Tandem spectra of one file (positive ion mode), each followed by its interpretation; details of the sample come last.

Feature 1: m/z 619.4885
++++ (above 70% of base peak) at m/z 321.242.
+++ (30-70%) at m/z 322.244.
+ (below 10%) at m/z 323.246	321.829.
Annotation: Best ion formula, uncertain: C36H68NaO6+. (p = 0.82). Observed at 9.9 min.

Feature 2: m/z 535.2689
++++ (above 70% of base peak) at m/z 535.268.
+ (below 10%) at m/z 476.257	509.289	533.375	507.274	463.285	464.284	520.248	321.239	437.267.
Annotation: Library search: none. No confident formula. Precursor loses CO to 507.274. Observed at 10.4 min.

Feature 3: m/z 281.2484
++++ (above 70% of base peak) at m/z 95.087	109.101 [C8H13+]	91.056	107.086 [C8H11+]	105.070 [C8H9+].
+++ (30-70%) at m/z 149.132 [C11H17+]	135.117 [C10H15+]	121.102 [C9H13+]	119.086 [C9H11+]	133.102 [C10H13+].
Annotation: Composition C18H33O2+; not identified further. Likely class: Fatty Acyls. (p = 1.00). Observed at 9.9 min.

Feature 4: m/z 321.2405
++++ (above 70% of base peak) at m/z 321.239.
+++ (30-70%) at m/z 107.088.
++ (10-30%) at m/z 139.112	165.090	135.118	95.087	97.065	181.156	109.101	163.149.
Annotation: Composition C18H34NaO3+; not identified further. This ion alone may not settle the call. Observed at 9.8 min.

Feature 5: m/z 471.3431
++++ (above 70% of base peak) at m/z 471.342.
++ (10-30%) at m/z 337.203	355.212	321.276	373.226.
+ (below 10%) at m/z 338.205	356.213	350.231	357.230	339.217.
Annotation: Best ion formula, uncertain: C28H48NaO4+. This ion alone may not settle the call. Observed at 10.1 min.

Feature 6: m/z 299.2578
++++ (above 70% of base peak) at m/z 141.126 [C9H17O+]	109.101 [C8H13+]	123.117 [C9H15+].
+++ (30-70%) at m/z 95.086 [C7H11+]	107.086 [C8H11+]	253.250	147.117 [C11H15+]	105.068	151.148 [C11H19+]	133.101 [C10H13+].
Annotation: Tentatively 10-Oxooctadecanoic acid, CCCCCCCCC(=O)CCCCCCCCC(=O)O (C18H34O3, [M+H]+). (p = 0.60). Observed at 10.4 min.
Ranked candidates for C18H34O3 [M+H]+: 10-Oxooctadecanoic acid, CCCCCCCCC(=O)CCCCCCCCC(=O)O 0.60; FA 18:1+1O, CCCCCCCCC1OC1CCCCCCCC(=O)O 0.04; something else 0.36

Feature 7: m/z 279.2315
++++ (above 70% of base peak) at m/z 95.087 [C7H11+].
+++ (30-70%) at m/z 109.101 [C8H13+]	279.231 [C18H31O2+ (precursor)]	107.087 [C8H11+]	123.118 [C9H15+]	131.085 [C10H11+]	133.101 [C10H13+]	147.116 [C11H15+].
++ (10-30%) at m/z 93.071 [C7H9+]	145.101 [C11H13+].
Annotation: Tentatively the lipid FA 18:3 (C18H30O2, [M+H]+). (p = 0.52). Observed at 10.4 min.

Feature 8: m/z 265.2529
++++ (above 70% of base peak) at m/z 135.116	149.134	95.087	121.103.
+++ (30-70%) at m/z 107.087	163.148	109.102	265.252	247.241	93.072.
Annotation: Best ion formula, uncertain: C18H33O+. Observed at 9.6 min.

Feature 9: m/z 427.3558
++++ (above 70% of base peak) at m/z 165.091 [C10H13O2+].
++ (10-30%) at m/z 339.219	166.094.
+ (below 10%) at m/z 205.121 [C13H17O2+]	137.097 [C9H13O+]	321.209	357.230	151.074	149.096	340.220.
Annotation: Likely formula C29H46O2 ([M+H]+, ion C29H47O2+). Likely class: Prenol lipids. (p = 0.73). Observed at 9.8 min.
Ranked candidates for C29H46O2 [M+H]+: CC(C)=CCCC(C)=CCCC(C)CCCC1(C)CCc2c(C)c(O)c(C)c(C)c2O1 0.44; CC(C)=CCCC(C)=CCCC(C)=CCCC(C)CCc1c(C)c(O)c(C)c(C)c1O 0.08; something else 0.48

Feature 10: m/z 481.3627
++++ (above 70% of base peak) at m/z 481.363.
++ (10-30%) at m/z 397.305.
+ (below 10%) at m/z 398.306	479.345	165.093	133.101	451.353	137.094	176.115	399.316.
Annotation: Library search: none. Tentative formulas, best first: C27H49N2O5+ (score 0.45, explains 80%). Precursor loses CH2O to 451.353. By mass alone: 133.101 C10H13+. Observed at 10.4 min.

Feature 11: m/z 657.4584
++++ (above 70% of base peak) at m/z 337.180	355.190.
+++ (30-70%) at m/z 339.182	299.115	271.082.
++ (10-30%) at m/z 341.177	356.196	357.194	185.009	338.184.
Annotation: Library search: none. Tentative formulas, best first: C35H66N2O7P+ (score 0.12, explains 100%). Observed at 9.7 min.

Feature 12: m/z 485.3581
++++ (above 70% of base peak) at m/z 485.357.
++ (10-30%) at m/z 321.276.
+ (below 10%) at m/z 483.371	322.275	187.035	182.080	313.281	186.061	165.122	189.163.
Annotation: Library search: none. No confident formula. Observed at 9.8 min.

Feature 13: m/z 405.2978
++++ (above 70% of base peak) at m/z 151.076 [C9H11O2+].
++ (10-30%) at m/z 152.079	191.106 [C12H15O2+].
+ (below 10%) at m/z 205.121 [C13H17O2+]	123.080	177.090.
Annotation: [M+H]+ of C25H40O4; probably 11'-Carboxy-gamma-chromanol, Cc1c(O)cc2c(c1C)OC(C)(CCCC(C)CCCC(C)CCC(=O)O)CC2 or a near isomer. Likely class: Prenol lipids. (p = 0.71). Observed at 10.3 min.
Ranked candidates for C25H40O4 [M+H]+: 11'-Carboxy-gamma-chromanol, Cc1c(O)cc2c(c1C)OC(C)(CCCC(C)CCCC(C)CCC(=O)O)CC2 0.71; something else 0.29

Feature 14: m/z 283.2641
++++ (above 70% of base peak) at m/z 135.118 [C10H15+]	107.086 [C8H11+]	149.132 [C11H17+]	121.102 [C9H13+].
+++ (30-70%) at m/z 109.102 [C8H13+]	97.066 [C6H9O+]	163.147	95.086 [C7H11+]	139.110	93.071 [C7H9+].
Annotation: Best ion formula, uncertain: C18H35O2+. A better scan would help confirm this. (p = 0.80). Observed at 9.8 min.

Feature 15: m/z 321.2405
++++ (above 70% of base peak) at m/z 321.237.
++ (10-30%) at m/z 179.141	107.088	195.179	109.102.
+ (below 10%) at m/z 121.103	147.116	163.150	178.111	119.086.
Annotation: Best ion formula, uncertain: C18H34NaO3+. This ion alone may not settle the call. Observed at 10.3 min.

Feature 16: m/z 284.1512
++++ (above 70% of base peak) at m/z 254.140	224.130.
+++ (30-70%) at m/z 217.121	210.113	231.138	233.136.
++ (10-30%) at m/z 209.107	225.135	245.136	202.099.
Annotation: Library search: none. No confident formula. Precursor loses CH2O to 254.140, C2H4O2 to 224.130. Observed at 9.1 min.

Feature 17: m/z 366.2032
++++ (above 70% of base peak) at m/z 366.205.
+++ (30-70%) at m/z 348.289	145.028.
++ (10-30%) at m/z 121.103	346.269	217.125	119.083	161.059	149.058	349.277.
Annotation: Composition C21H29NNaO3+; not identified further. This ion alone may not settle the call. Observed at 9.1 min.

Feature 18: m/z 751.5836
++++ (above 70% of base peak) at m/z 357.278 [C24H37O2+].
+++ (30-70%) at m/z 359.291.
++ (10-30%) at m/z 358.280	339.267 [C24H35O+]	375.287 [C24H39O3+].
+ (below 10%) at m/z 340.270	147.116 [C11H15+]	135.117 [C10H15+]	161.133 [C12H17+]	149.132 [C11H17+].
Annotation: Tentatively CC(CCC(=O)O)C1CCC2C3CCC4CC(OC(=O)CCC(C)C5CCC6C7CCC8CC(O)CCC8(C)C7CC(O)C56C)CCC4(C)C3CCC12C or a related isomer (C48H78O6, [M+H]+). (p = 0.51). Observed at 9.4 min.
Ranked candidates for C48H78O6 [M+H]+: CC(CCC(=O)O)C1CCC2C3CCC4CC(OC(=O)CCC(C)C5CCC6C7CC(O)C8CC(O)CCC8(C)C7CCC56C)CCC4(C)C3CCC12C 0.12; CC(CCC(=O)OC1CCC2(C)C(CCC3C2CC(O)C2(C)C(C(C)CCC(=O)O)CCC32)C1)C1CCC2C3CCC4CC(O)CCC4(C)C3CCC12C 0.09; CC(CCC(=O)O)C1CCC2C3CCC4CC(OC(=O)CCC(C)C5CCC6C7CCC8CC(O)CCC8(C)C7CC(O)C56C)CCC4(C)C3CCC12C 0.08; CC(CCC(=O)OC1CCC2(C)C(C1)CC(O)C1C2CCC2(C)C(C(C)CCC(=O)O)CCC12)C1CCC2C3CCC4CC(O)CCC4(C)C3CCC12C (in silico) 0.06; CC(CCC(=O)O)C1CCC2C3CCC4CC(OC(=O)CCC(C)C5CCC6C7C(O)CC8CC(O)CCC8(C)C7CCC56C)CCC4(C)C3CCC12C 0.05; something else 0.60

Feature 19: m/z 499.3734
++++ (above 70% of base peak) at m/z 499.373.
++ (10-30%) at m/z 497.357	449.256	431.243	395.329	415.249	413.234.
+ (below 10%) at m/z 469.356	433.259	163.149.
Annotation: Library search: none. No confident formula. By mass alone: 163.149 C12H19+. Observed at 9.3 min.

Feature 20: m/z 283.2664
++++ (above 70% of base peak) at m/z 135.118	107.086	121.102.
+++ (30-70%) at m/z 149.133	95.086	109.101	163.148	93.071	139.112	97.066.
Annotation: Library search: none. No confident formula. Observed at 9.6 min.

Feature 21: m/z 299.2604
++++ (above 70% of base peak) at m/z 141.128 [C9H17O+].
+++ (30-70%) at m/z 123.117 [C9H15+]	109.102 [C8H13+]	95.087 [C7H11+]	107.086 [C8H11+]	133.101 [C10H13+].
++ (10-30%) at m/z 147.116 [C11H15+]	253.251 [C17H33O+ (loss of CH2O2)]	119.086 [C9H11+]	245.225 [C18H29+ (loss of 3 H2O)].
Annotation: Tentatively 10-Oxooctadecanoic acid, CCCCCCCCC(=O)CCCCCCCCC(=O)O (C18H34O3, [M+H]+). (p = 0.63). Observed at 9.9 min.
Ranked candidates for C18H34O3 [M+H]+: 10-Oxooctadecanoic acid, CCCCCCCCC(=O)CCCCCCCCC(=O)O 0.63; FA 18:1+1O, CCCCCCCCC1OC1CCCCCCCC(=O)O 0.04; something else 0.33

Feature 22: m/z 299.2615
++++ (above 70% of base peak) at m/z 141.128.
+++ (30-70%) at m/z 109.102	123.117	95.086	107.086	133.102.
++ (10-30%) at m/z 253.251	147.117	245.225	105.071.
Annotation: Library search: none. No confident formula. By mass alone: 95.086 C7H11+. Observed at 9.9 min.

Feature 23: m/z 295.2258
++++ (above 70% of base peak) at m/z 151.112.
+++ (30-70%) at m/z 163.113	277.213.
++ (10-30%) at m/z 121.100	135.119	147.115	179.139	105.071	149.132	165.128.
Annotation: Composition C18H31O3+; not identified further. Observed at 9.1 min.

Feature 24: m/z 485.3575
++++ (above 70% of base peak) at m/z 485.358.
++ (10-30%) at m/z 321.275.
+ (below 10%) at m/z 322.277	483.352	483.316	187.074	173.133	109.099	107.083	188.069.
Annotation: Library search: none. No confident formula. By mass alone: 173.133 C13H17+. Observed at 9.7 min.

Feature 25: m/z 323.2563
++++ (above 70% of base peak) at m/z 247.241.
+++ (30-70%) at m/z 135.117 [C10H15+]	107.086 [C8H11+]	149.133 [C11H17+]	265.251	121.101 [C9H13+]	163.148 [C12H19+]	139.112 [C9H15O+]	95.086 [C7H11+]	109.103.
Annotation: Best ion formula, uncertain: C18H36NaO3+. (p = 0.75). Observed at 9.6 min.
Ranked candidates for C18H36O3 [M+Na]+: 18-hydroxyoctadecanoic acid, O=C(O)CCCCCCCCCCCCCCCCCO 0.24; 10(S)-Hydroxyoctadecanoic acid, CCCCCCCCC(O)CCCCCCCCC(=O)O 0.11; 9-hydroxy-octadecanoate, CCCCCCCCCC(O)CCCCCCCC(=O)O 0.04; 11-Hydroxystearic acid, CCCCCCCC(O)CCCCCCCCCC(=O)O 0.04; something else 0.57

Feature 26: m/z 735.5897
++++ (above 70% of base peak) at m/z 359.293 [C24H39O2+].
++ (10-30%) at m/z 360.295	341.282 [C24H37O+]	323.270	149.133 [C11H17+]	375.284	223.167	195.137 [C12H19O2+]	209.154 [C13H21O2+]	249.182.
Annotation: Tentatively CC(CCC(=O)OC1CCC2(C)C(CCC3C2CCC2(C)C(C(C)CCC(=O)O)CCC32)C1)C1CCC2C3CCC4CC(O)CCC4(C)C3CCC12C or a related isomer (C48H78O5, [M+H]+). (p = 0.51). Observed at 9.2 min.
Ranked candidates for C48H78O5 [M+H]+: CC(CCC(=O)OC1CCC2(C)C(CCC3C2CCC2(C)C(C(C)CCC(=O)O)CCC32)C1)C1CCC2C3CCC4CC(O)CCC4(C)C3CCC12C 0.25; CC(CCC(=O)OC(=O)CCC(C)C1CCC2C3CCC4CC(O)CCC4(C)C3CCC12C)C1CCC2C3CCC4CC(O)CCC4(C)C3CCC12C 0.04; something else 0.71

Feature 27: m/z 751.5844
++++ (above 70% of base peak) at m/z 357.278 [C24H37O2+].
+++ (30-70%) at m/z 359.293 [C24H39O2+].
++ (10-30%) at m/z 339.268 [C24H35O+]	358.281	375.287 [C24H39O3+]	135.117 [C10H15+].
+ (below 10%) at m/z 340.270	195.138 [C12H19O2+]	161.133 [C12H17+]	341.281 [C24H37O+].
Annotation: Tentatively CC(CCC(=O)O)C1CCC2C3CCC4CC(OC(=O)CCC(C)C5CCC6C7CCC8CC(O)CCC8(C)C7CC(O)C56C)CCC4(C)C3CCC12C or a related isomer (C48H78O6, [M+H]+). (p = 0.51). Observed at 9.3 min.
Ranked candidates for C48H78O6 [M+H]+: CC(CCC(=O)O)C1CCC2C3CCC4CC(OC(=O)CCC(C)C5CCC6C7CC(O)C8CC(O)CCC8(C)C7CCC56C)CCC4(C)C3CCC12C 0.12; CC(CCC(=O)OC1CCC2(C)C(CCC3C2CC(O)C2(C)C(C(C)CCC(=O)O)CCC32)C1)C1CCC2C3CCC4CC(O)CCC4(C)C3CCC12C 0.09; CC(CCC(=O)O)C1CCC2C3CCC4CC(OC(=O)CCC(C)C5CCC6C7CCC8CC(O)CCC8(C)C7CC(O)C56C)CCC4(C)C3CCC12C 0.08; CC(CCC(=O)OC1CCC2(C)C(C1)CC(O)C1C2CCC2(C)C(C(C)CCC(=O)O)CCC12)C1CCC2C3CCC4CC(O)CCC4(C)C3CCC12C (in silico) 0.06; CC(CCC(=O)O)C1CCC2C3CCC4CC(OC(=O)CCC(C)C5CCC6C7C(O)CC8CC(O)CCC8(C)C7CCC56C)CCC4(C)C3CCC12C 0.05; something else 0.60

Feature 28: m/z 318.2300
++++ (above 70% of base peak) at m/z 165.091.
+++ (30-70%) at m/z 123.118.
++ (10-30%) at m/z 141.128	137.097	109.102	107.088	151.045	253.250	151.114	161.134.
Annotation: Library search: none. No confident formula. By mass alone: 123.118 C9H15+, 109.102 C8H13+. Observed at 10.0 min.

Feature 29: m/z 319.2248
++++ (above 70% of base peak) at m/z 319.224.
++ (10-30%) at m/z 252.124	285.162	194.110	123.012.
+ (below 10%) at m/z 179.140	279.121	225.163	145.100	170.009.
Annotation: Composition C18H32NaO3+; not identified further. This ion alone may not settle the call. Observed at 9.5 min.

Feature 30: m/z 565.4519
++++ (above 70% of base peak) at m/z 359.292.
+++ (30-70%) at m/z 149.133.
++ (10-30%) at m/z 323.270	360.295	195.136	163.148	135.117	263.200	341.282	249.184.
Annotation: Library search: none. No confident formula. By mass alone: 163.148 C12H19+, 149.133 C11H17+, 135.117 C10H15+. Observed at 9.2 min.

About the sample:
Source: Homo sapiens
MS platform: maXis
Study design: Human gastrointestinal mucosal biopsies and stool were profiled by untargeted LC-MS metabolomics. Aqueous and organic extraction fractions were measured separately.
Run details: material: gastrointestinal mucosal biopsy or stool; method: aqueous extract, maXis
Data set: Human dataset
Keywords: Human, Gastrointestinal tract
